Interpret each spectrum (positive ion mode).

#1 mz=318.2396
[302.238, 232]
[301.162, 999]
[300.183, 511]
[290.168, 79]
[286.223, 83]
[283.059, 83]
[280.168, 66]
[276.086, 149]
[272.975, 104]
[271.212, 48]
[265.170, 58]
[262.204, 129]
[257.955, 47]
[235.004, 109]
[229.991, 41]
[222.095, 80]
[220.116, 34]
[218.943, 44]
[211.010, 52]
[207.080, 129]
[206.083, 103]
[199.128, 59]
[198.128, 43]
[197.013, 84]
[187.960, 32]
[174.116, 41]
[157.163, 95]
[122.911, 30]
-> Composition C18H33NNaO2+; not identified further. This ion alone may not settle the call. RT = 12.2 min

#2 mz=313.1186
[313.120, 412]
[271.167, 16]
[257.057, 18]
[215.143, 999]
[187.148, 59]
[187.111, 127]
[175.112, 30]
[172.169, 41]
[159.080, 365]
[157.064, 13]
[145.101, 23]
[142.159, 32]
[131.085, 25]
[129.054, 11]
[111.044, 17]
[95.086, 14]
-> Precursor loses H3PO4 to 215.143. Formula candidates: C15H22O5P+ (87% of fragment height). The first would be C15H21O5P as [M+H]+. Under C15H22O5P+: main product ions: 215.143 C15H19O+, 187.148 C14H19+, 187.111 C13H15O+, 159.080 C11H11O+. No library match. RT = 12.9 min

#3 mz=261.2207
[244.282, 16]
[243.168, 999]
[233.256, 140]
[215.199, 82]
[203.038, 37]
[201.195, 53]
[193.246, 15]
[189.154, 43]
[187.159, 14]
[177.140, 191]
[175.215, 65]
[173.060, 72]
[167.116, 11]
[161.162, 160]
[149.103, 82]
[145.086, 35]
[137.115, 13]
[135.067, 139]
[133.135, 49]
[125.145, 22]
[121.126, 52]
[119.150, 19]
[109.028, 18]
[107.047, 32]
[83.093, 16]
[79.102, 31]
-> Composition C18H29O+; not identified further. A better scan would help confirm this. Some main peaks are unassigned, so the spectrum may be mixed. RT = 12.7 min

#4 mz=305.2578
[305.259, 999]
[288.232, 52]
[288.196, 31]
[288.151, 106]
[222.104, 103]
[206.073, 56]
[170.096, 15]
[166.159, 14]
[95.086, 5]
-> Ion formula probably C19H33N2O+. A better scan would help confirm this. RT = 12.4 min

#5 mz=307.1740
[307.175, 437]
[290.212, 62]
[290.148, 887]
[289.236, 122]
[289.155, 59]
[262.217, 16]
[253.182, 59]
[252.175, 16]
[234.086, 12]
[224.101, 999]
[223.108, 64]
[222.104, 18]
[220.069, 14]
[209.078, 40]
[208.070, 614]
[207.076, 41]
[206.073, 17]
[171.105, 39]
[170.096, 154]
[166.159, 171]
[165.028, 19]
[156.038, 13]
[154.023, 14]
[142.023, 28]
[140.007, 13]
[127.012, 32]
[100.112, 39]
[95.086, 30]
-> Precursor loses NH3 to 290.148. Formula candidates: C13H24N4NaO3+ (77% of fragment height). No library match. RT = 11.6 min

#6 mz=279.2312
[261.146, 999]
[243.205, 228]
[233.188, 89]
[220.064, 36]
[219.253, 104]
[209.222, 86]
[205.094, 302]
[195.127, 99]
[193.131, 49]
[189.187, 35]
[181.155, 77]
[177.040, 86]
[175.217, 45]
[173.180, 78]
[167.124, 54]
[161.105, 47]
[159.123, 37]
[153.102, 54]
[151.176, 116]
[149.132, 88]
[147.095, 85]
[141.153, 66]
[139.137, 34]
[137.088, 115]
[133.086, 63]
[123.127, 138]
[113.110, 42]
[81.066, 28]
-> By mass alone: 149.132 C11H17+. No formula scored well. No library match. RT = 12.8 min

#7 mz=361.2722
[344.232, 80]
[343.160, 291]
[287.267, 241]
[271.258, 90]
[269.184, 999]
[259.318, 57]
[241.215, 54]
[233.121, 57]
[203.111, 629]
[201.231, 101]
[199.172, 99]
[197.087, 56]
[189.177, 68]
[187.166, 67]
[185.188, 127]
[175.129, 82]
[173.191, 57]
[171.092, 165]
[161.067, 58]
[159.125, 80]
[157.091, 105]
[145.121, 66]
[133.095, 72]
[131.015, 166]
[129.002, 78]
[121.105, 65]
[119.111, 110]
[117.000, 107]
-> Ion formula probably C23H37O3+. Some main peaks are unassigned, so the spectrum may be mixed. RT = 11.8 min

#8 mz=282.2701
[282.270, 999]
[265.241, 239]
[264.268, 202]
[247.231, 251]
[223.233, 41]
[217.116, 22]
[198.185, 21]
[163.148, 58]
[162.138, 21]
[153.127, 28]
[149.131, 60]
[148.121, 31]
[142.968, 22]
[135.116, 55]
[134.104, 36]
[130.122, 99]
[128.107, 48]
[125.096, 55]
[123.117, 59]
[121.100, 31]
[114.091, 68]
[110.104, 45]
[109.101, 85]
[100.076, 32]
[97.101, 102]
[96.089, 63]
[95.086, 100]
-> No formula scored well. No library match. RT = 11.7 min

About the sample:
Source: Mus musculus
Acquired on: LTQ Orbitrap Velos
Run details: method: LC-MS/MS lipidomics, positive mode, C18 150 mm; material: brain cortex; time: 2 days; extract: MPLEx chloroform/methanol, lipid phase; strain: C57BL/6J; treatment: West Nile virus E218A mutant
Study: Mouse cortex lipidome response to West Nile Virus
